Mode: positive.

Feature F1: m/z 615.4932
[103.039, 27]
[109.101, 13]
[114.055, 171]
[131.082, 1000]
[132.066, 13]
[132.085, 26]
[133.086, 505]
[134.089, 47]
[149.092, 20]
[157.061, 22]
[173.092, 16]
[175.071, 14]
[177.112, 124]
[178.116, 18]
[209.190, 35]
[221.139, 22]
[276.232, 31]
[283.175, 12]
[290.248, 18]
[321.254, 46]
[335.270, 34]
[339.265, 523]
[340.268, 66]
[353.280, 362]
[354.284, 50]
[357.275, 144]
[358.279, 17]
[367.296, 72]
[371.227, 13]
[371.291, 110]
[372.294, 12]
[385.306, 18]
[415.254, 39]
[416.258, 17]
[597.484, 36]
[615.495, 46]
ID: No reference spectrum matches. Tentative formulas, best first: C34H67N2O7+ 0.78. If right, neutral C34H66N2O7, [M+H]+. If C34H67N2O7+: peaks explained: 371.291 C20H39N2O4+, 367.296 C21H39N2O3+, 357.275 C19H37N2O4+, 353.280 C20H37N2O3+, 339.265 C19H35N2O3+, 321.254 C19H33N2O2+, 131.082 C5H11N2O2+, 114.055 C5H8NO2+. Elutes at 8.0 min.

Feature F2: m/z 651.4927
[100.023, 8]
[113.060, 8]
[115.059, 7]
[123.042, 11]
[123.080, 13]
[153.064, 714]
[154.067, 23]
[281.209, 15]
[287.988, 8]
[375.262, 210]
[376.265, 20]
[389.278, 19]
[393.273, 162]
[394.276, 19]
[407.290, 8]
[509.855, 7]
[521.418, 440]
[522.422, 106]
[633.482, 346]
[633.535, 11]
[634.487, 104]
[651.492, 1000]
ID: C35H68N2NaO7+; most likely C35H68N2O7 as [M+Na]+. No structure assigned. Another ion of the same compound would help confirm this. Confidence 0.74. Elutes at 8.1 min.
Assigned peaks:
  651.492 C35H68N2NaO7+ (precursor)
  633.482 C35H66N2NaO6+ (H2O lost)
  393.273 C20H38N2NaO4+
  375.262 C20H36N2NaO3+
  153.064 C5H10N2NaO2+

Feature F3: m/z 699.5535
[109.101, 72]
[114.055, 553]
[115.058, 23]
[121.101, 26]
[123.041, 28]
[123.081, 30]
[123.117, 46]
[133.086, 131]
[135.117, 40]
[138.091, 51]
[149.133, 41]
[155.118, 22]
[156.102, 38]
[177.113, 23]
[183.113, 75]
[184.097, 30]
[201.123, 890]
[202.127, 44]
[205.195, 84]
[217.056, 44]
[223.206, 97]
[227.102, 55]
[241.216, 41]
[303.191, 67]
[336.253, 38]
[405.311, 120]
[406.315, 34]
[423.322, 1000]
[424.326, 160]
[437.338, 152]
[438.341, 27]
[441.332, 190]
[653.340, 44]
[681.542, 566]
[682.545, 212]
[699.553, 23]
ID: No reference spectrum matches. Tentative formulas, best first: C39H75N2O8+ 0.77. If right, neutral C39H74N2O8, [M+H]+. If C39H75N2O8+: assigned ions: 681.542 C39H73N2O7+, 441.332 C24H45N2O5+, 437.338 C25H45N2O4+, 423.322 C24H43N2O4+, 303.191 C14H27N2O5+, 241.216 C15H29O2+, 227.102 C10H15N2O4+, 223.206 C15H27O+, 205.195 C15H25+, 201.123 C9H17N2O3+, 183.113 C9H15N2O2+, 149.133 C11H17+, 138.091 C8H12NO+, 135.117 C10H15+, 123.117 C9H15+, 114.055 C5H8NO2+, 109.101 C8H13+. Mass differences fit H2O to 681.542. Elutes at 8.2 min.

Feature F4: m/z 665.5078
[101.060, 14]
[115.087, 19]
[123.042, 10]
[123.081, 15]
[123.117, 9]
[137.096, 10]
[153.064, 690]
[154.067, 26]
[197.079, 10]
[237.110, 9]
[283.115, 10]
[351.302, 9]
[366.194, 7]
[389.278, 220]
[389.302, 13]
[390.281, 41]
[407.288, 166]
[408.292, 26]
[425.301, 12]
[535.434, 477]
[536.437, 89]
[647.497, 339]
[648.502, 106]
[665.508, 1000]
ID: C36H70N2NaO7+; most likely C36H70N2O7 as [M+Na]+. No structure assigned. Another ion of the same compound would help confirm this. Confidence 0.82. Elutes at 8.2 min.
Assigned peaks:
  665.508 C36H70N2NaO7+ (precursor)
  647.497 C36H68N2NaO6+ (H2O lost)
  407.288 C21H40N2NaO4+
  389.278 C21H38N2NaO3+
  153.064 C5H10N2NaO2+

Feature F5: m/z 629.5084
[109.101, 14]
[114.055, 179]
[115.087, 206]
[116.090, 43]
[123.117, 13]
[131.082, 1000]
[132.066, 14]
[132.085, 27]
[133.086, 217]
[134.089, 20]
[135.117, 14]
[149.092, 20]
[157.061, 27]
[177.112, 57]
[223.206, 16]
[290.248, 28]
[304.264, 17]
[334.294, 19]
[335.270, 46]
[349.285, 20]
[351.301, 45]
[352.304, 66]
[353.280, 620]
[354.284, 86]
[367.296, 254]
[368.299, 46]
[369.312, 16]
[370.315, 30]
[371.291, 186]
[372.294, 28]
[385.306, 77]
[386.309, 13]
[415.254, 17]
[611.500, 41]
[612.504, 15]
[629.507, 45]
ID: C35H69N2O7+; most likely C35H68N2O7 as [M+H]+. No structure assigned. Confidence 0.79. Elutes at 8.2 min.
Assigned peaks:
  629.507 C35H69N2O7+ (precursor)
  611.500 C35H67N2O6+ (H2O lost)
  385.306 C21H41N2O4+
  371.291 C20H39N2O4+
  367.296 C21H39N2O3+
  353.280 C20H37N2O3+
  351.301 C21H39N2O2+
  335.270 C20H35N2O2+
  131.082 C5H11N2O2+
  115.087 C5H11N2O+
  114.055 C5H8NO2+

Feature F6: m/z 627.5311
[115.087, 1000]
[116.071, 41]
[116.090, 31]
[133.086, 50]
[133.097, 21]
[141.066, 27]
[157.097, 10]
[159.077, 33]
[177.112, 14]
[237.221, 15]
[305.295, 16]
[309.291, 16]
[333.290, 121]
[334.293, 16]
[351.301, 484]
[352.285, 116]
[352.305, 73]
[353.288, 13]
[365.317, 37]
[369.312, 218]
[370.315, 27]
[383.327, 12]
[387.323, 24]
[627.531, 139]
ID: C36H71N2O6+; most likely C36H70N2O6 as [M+H]+. No structure assigned. Likely class: Carboxylic acids and derivatives. Confidence 0.90. Elutes at 8.2 min.
Assigned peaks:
  627.531 C36H71N2O6+ (precursor)
  369.312 C21H41N2O3+
  352.285 C21H38NO3+
  351.301 C21H39N2O2+
  333.290 C21H37N2O+
  116.071 C5H10NO2+
  115.087 C5H11N2O+

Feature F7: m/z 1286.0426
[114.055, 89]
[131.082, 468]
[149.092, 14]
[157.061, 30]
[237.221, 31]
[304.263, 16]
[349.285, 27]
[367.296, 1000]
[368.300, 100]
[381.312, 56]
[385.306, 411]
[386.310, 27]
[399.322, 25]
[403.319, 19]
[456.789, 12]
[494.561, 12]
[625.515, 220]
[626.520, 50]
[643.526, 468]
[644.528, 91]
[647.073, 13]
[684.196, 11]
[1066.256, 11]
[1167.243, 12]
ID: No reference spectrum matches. Formula: undetermined. Fragments with one fitting formula: 131.082 C5H11N2O2+, 114.055 C5H8NO2+. Elutes at 8.3 min.

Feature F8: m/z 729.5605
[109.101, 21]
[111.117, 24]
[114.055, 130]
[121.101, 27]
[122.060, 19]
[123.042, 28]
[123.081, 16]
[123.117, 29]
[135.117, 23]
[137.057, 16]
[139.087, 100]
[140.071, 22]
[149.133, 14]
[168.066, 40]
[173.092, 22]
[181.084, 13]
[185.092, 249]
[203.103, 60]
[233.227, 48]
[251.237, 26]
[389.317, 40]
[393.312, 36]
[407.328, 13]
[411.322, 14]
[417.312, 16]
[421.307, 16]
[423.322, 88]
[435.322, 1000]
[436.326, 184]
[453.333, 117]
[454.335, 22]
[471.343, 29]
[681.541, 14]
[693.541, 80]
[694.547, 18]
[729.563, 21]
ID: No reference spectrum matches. Formula: undetermined. Fragments with one fitting formula: 139.087 C7H11N2O+, 114.055 C5H8NO2+. Elutes at 8.3 min.

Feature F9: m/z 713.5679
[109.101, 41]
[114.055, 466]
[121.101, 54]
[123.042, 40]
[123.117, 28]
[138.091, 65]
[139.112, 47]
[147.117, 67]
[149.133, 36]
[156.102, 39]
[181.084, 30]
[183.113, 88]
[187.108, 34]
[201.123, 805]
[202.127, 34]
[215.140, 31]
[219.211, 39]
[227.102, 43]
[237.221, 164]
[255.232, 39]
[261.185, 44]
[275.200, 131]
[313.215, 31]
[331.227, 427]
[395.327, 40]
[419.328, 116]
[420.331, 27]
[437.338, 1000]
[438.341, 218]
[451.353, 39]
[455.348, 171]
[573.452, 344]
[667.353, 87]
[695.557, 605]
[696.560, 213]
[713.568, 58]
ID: Ion formula probably C40H77N2O8+. Confidence 0.52. Elutes at 8.3 min.
Assigned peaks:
  713.568 C40H77N2O8+ (precursor)
  695.557 C40H75N2O7+ (H2O lost)
  455.348 C25H47N2O5+
  437.338 C25H45N2O4+
  395.327 C23H43N2O3+
  331.227 C21H31O3+
  275.200 C18H27O2+
  261.185 C17H25O2+
  237.221 C16H29O+
  227.102 C10H15N2O4+
  201.123 C9H17N2O3+
  183.113 C9H15N2O2+
  147.117 C11H15+
  139.112 C9H15O+
  138.091 C8H12NO+
  121.101 C9H13+
  114.055 C5H8NO2+
  109.101 C8H13+

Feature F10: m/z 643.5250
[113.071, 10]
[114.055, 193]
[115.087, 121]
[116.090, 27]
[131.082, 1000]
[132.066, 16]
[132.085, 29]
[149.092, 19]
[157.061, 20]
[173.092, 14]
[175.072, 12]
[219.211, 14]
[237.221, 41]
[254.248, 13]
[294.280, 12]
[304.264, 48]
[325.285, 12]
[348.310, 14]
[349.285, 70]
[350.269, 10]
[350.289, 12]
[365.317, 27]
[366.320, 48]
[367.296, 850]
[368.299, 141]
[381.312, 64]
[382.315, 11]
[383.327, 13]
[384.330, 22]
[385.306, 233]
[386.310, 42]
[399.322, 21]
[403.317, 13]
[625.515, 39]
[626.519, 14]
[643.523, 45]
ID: C36H71N2O7+; most likely C36H70N2O7 as [M+H]+. No structure assigned. Likely class: Carboxylic acids and derivatives. Confidence 0.88. Elutes at 8.4 min.
Assigned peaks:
  643.523 C36H71N2O7+ (precursor)
  385.306 C21H41N2O4+
  381.312 C22H41N2O3+
  367.296 C21H39N2O3+
  349.285 C21H37N2O2+
  304.264 C20H34NO+
  237.221 C16H29O+
  131.082 C5H11N2O2+
  115.087 C5H11N2O+
  114.055 C5H8NO2+

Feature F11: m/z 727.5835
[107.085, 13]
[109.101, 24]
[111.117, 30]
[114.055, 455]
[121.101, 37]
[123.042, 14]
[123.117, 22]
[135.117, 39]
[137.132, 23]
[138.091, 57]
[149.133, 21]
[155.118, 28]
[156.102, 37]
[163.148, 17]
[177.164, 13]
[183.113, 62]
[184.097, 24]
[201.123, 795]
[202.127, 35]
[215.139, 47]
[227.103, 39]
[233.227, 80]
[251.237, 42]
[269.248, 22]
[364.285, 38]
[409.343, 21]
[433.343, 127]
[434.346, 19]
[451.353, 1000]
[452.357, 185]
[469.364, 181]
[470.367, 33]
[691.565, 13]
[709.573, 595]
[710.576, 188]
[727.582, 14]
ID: Ion formula probably C41H79N2O8+. Confidence 0.57. Elutes at 8.4 min.
Assigned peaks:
  727.582 C41H79N2O8+ (precursor)
  709.573 C41H77N2O7+ (H2O lost)
  469.364 C26H49N2O5+
  451.353 C26H47N2O4+
  251.237 C17H31O+
  233.227 C17H29+
  215.139 C10H19N2O3+
  201.123 C9H17N2O3+
  183.113 C9H15N2O2+
  138.091 C8H12NO+
  114.055 C5H8NO2+

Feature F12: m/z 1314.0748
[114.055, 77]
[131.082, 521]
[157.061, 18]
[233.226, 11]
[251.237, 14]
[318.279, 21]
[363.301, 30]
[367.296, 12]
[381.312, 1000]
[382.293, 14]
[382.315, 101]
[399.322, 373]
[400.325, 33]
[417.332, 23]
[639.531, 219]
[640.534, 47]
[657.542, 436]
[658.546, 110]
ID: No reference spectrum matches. Formula: undetermined. Fragments with one fitting formula: 131.082 C5H11N2O2+, 114.055 C5H8NO2+. Elutes at 8.4 min.

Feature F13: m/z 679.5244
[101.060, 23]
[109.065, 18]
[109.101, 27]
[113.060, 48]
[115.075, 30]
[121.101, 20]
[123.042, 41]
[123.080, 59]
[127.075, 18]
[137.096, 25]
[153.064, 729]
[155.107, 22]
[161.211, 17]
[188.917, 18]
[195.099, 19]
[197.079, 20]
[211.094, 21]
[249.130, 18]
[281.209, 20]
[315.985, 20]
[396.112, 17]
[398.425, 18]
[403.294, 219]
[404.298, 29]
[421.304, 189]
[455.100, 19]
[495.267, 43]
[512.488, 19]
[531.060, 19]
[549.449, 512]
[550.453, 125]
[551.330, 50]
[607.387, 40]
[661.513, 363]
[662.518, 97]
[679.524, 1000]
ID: Ion formula probably C37H72N2NaO7+. Another ion of the same compound would help confirm this. Confidence 0.79. Elutes at 8.5 min.
Assigned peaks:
  679.524 C37H72N2NaO7+ (precursor)
  661.513 C37H70N2NaO6+ (H2O lost)
  421.304 C22H42N2NaO4+
  403.294 C22H40N2NaO3+
  153.064 C5H10N2NaO2+
  123.080 C8H11O+
  123.042 C5H8NaO2+
  115.075 C6H11O2+
  113.060 C6H9O2+

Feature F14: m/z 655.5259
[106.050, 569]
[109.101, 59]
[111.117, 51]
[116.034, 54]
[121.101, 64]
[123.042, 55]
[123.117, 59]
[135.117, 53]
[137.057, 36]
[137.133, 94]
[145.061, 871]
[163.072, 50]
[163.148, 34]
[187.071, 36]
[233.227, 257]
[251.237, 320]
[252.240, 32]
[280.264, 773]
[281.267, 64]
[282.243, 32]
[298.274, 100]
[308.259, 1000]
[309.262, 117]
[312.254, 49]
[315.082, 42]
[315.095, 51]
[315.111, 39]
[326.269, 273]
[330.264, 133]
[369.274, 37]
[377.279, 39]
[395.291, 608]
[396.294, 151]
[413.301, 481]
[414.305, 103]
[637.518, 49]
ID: C37H71N2O7+; most likely C37H70N2O7 as [M+H]+. No structure assigned. Confidence 0.96. Elutes at 9.8 min.
Structure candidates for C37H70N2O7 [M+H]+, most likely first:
  CC(C)CCCCCCCCCCCC(=O)OC(CCCCCCCCCCCC(C)C)CC(=O)NCC(=O)NC(CO)C(=O)O (0.30)
  NAGlySer 15:0/17:0, CCCCCCCCCCCCCCC(=O)OC(CCCCCCCC)CCCCCCCC(=O)NCC(=O)NC(CO)C(=O)O (0.03)
  not listed (0.67)
Assigned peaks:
  413.301 C22H41N2O5+
  395.291 C22H39N2O4+
  330.264 C18H36NO4+
  326.269 C19H36NO3+
  312.254 C18H34NO3+
  308.259 C19H34NO2+
  298.274 C18H36NO2+
  280.264 C18H34NO+
  251.237 C17H31O+
  233.227 C17H29+
  163.072 C5H11N2O4+
  145.061 C5H9N2O3+
  137.133 C10H17+
  135.117 C10H15+
  123.117 C9H15+
  121.101 C9H13+
  116.034 C4H6NO3+
  111.117 C8H15+
  109.101 C8H13+
  106.050 C3H8NO3+

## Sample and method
Organism: Bacillus sp. OV752
Acquired on: Q Exactive
Extract: methanol-water (1:1)
Medium: R2A
Strain: Bacillus sp. OV752
Material: culture supernatant
Method: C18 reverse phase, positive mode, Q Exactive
Data set: Populus trees 153 microbial isolates
